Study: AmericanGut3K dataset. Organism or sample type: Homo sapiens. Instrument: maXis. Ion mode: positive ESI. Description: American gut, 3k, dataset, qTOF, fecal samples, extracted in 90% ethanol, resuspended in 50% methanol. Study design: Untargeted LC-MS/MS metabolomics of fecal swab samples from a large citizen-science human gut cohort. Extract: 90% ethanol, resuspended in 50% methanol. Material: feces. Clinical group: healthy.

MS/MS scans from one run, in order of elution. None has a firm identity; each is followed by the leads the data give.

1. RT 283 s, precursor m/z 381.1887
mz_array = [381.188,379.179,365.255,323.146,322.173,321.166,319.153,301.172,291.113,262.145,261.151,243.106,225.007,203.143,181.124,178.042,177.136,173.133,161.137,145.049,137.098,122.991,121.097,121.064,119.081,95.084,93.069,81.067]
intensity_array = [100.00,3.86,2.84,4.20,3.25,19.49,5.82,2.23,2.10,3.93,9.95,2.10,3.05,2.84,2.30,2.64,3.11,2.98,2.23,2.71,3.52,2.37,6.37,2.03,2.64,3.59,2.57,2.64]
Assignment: Tentative composition C18H30NaO7+.

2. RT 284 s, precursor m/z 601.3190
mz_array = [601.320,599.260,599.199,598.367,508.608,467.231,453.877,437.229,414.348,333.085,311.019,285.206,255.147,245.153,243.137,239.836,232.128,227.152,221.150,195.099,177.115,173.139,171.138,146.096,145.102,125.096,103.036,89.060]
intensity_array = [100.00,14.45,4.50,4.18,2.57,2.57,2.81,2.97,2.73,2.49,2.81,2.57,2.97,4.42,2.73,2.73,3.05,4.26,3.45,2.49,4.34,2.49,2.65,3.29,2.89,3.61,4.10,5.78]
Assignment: Small ions: 146.096 C10H12N+, 145.102 C11H13+, 125.096 C8H13O+, 89.060 C4H9O2+. Commonly read as 89.060 (polyethylene glycol unit), though other structures fit.

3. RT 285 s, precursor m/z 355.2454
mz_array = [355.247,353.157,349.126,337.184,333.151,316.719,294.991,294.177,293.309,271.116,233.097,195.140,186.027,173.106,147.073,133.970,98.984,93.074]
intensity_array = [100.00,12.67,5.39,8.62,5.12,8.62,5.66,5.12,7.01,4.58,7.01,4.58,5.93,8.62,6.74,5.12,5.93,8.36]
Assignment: Tentative composition C18H36NaO5+. Another ion of the same compound would help confirm this.

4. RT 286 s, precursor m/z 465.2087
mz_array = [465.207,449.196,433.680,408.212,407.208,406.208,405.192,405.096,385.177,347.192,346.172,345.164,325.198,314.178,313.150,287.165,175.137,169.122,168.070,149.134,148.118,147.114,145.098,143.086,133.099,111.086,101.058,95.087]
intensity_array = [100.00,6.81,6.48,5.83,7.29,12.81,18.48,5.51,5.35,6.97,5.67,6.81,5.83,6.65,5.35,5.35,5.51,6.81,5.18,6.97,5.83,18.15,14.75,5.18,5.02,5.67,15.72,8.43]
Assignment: Tentative composition C22H34NaO9+. A better scan would help confirm this.

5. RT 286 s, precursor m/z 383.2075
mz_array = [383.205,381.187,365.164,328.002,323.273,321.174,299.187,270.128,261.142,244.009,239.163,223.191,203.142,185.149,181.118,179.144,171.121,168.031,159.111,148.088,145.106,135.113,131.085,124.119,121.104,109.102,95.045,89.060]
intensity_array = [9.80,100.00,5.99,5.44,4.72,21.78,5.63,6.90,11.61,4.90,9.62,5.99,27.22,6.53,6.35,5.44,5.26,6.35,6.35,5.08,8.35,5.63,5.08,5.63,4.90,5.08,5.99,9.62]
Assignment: Tentative composition C20H31O7+. The call may need more than this one scan.

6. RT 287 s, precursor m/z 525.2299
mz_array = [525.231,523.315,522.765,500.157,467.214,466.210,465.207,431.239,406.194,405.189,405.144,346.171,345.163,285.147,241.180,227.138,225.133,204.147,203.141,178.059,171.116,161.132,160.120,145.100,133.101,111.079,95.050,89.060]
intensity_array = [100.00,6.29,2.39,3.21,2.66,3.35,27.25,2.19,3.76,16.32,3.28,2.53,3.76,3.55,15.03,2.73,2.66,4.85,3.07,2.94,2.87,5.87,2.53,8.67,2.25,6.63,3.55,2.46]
annotation = ["C24H38NaO11+ precursor","","","","","","C22H34NaO9+","","","","","","","C18H21O3+","C14H25O3+","","C9H21O6+","","","","C13H15+","C12H17+","","C11H13+","C10H13+","","C6H7O+","C4H9O2+"]
Assignment: Tentative composition C24H38NaO11+.

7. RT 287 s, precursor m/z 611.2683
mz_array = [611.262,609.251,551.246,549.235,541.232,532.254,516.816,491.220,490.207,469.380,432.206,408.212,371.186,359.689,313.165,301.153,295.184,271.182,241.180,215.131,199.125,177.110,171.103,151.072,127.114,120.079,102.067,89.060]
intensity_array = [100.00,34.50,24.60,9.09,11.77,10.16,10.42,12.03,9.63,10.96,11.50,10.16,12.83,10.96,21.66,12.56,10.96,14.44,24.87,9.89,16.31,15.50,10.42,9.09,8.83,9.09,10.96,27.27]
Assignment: Neutral losses: C2H4O2 to 551.246. Small ions: 89.060 C4H9O2+. Commonly read as 89.060 (polyethylene glycol unit), though other structures fit.

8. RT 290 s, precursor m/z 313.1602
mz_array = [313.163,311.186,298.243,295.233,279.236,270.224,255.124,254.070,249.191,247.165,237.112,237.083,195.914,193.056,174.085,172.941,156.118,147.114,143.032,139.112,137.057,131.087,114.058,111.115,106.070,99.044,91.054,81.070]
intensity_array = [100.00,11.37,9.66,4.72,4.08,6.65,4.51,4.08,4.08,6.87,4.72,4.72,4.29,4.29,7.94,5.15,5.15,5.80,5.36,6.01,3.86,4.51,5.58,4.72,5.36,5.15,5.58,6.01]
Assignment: Tentative composition C14H26NaO6+. A better scan would help confirm this.
